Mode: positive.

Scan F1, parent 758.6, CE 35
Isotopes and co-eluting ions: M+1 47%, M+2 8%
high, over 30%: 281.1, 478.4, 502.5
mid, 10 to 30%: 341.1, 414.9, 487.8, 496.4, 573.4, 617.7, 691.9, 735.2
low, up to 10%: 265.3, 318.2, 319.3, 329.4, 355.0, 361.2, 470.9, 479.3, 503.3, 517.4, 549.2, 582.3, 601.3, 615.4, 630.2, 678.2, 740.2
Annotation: Best ion formula, uncertain: C42H81NO8P+. A better scan would help confirm this. Observed at 3100 s.

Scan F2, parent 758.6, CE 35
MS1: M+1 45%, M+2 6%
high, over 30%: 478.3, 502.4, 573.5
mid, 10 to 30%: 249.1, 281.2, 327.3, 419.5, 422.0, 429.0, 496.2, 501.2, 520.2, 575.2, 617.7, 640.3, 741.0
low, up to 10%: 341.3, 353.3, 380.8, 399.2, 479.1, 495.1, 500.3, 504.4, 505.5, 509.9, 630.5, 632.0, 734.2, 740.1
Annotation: Best ion formula, uncertain: C42H81NO8P+. A better scan would help confirm this. Observed at 3103 s.

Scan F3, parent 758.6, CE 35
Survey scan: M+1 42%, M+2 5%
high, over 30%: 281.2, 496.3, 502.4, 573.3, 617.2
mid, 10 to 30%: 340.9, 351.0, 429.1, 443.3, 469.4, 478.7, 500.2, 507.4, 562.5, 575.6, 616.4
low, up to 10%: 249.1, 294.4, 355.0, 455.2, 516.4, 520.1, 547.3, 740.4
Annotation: Best ion formula, uncertain: C42H81NO8P+. A better scan would help confirm this. Observed at 3102 s.

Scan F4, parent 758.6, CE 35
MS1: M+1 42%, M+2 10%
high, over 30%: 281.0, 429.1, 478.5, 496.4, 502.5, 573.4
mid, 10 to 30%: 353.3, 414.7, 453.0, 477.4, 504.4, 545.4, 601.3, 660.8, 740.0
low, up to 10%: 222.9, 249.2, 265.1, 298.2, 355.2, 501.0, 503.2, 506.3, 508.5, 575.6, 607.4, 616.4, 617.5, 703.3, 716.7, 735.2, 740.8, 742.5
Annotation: Tentatively CCCCCCCCC=CCCCCCCCC(=O)OCC(COP(=O)(O)OCCNC)OC(=O)CCCCCCCC=CCCCCCCCC or a related isomer (C42H80NO8P, [M+H]+). Observed at 3107 s.

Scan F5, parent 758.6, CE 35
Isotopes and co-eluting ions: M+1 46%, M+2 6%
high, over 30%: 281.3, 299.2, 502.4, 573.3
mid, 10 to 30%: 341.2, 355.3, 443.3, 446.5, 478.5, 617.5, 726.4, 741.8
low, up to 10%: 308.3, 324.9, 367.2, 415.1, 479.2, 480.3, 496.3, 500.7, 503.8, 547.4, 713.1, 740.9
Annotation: Best ion formula, uncertain: C42H81NO8P+. Observed at 3099 s.

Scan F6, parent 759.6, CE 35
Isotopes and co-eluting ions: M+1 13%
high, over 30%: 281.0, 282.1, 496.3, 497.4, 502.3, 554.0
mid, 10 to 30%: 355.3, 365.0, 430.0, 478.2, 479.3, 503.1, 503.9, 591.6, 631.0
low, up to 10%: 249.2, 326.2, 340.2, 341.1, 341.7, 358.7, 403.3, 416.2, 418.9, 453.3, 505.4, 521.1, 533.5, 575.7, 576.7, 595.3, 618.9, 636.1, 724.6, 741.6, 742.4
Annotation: Best ion formula, uncertain: C42H81NO8P+. The selected precursor is its M+1 isotope peak. Observed at 3099 s.

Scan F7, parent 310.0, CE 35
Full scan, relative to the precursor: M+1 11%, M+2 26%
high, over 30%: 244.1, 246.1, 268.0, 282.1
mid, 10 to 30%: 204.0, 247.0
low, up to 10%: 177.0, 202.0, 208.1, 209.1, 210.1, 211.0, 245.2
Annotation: Reads as inorganic or metal-containing ion. A better scan would help confirm this. Observed at 3308 s.

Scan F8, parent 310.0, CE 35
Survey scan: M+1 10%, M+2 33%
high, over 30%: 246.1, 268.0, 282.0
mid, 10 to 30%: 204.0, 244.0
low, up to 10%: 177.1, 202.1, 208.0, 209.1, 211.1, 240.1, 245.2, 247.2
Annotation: Reads as inorganic or metal-containing ion. A better scan would help confirm this. Observed at 3305 s.

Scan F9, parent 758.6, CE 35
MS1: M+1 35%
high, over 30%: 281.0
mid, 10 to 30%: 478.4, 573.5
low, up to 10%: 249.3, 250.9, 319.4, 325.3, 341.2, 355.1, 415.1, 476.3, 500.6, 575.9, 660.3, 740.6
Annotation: Best ion formula, uncertain: C42H81NO8P+. Observed at 3141 s.

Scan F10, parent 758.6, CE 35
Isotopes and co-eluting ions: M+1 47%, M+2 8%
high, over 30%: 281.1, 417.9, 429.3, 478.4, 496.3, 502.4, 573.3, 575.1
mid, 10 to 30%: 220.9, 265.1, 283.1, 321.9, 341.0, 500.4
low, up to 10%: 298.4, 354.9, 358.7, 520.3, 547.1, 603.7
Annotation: Best ion formula, uncertain: C42H81NO8P+. A better scan would help confirm this. Observed at 3092 s.

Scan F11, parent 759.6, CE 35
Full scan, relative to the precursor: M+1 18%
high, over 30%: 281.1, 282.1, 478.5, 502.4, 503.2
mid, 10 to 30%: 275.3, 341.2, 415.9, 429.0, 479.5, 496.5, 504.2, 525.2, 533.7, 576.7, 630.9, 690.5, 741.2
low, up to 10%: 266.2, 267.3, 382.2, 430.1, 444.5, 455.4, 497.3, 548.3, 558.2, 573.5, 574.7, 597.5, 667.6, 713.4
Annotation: Best ion formula, uncertain: C42H81NO8P+. The selected precursor is its M+1 isotope peak. Observed at 3093 s.

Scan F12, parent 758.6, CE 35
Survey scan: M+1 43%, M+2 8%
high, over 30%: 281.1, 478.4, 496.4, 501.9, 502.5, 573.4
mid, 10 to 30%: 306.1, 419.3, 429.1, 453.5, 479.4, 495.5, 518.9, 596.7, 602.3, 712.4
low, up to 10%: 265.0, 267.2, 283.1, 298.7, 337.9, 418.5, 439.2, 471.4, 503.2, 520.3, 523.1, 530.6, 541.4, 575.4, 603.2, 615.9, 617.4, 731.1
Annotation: Best ion formula, uncertain: C42H81NO8P+. A better scan would help confirm this. Observed at 3094 s.

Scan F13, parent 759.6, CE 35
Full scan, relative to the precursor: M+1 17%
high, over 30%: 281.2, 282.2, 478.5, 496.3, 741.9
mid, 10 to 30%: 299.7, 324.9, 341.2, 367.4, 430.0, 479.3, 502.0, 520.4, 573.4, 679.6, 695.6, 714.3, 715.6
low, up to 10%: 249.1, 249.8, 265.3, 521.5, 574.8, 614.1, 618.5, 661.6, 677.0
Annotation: Best ion formula, uncertain: C42H81NO8P+. The selected precursor is its M+1 isotope peak. Observed at 3092 s.

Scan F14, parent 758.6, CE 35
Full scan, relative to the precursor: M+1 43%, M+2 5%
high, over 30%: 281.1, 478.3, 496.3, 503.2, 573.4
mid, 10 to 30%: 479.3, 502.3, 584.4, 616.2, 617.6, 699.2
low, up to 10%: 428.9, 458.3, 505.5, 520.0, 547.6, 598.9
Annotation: Best ion formula, uncertain: C42H81NO8P+. A better scan would help confirm this. Observed at 3097 s.

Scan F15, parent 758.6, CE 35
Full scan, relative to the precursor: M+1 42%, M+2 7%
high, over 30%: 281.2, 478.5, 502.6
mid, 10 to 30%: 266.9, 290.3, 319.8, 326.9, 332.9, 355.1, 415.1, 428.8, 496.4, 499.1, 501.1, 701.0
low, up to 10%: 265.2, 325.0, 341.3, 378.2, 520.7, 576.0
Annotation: Best ion formula, uncertain: C42H81NO8P+. Observed at 3119 s.

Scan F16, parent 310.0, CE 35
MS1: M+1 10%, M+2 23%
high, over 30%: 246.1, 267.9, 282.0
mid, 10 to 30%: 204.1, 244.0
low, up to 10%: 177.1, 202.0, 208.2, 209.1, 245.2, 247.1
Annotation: Reads as inorganic or metal-containing ion. A better scan would help confirm this. Observed at 3307 s.

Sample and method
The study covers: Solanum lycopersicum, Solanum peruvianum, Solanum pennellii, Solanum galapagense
Acquired on: LTQ-FT (Thermo Fisher Scientific)
Sample: tissue: fruit; cultivar: LA1777; organism: Solanum habrochaites
Data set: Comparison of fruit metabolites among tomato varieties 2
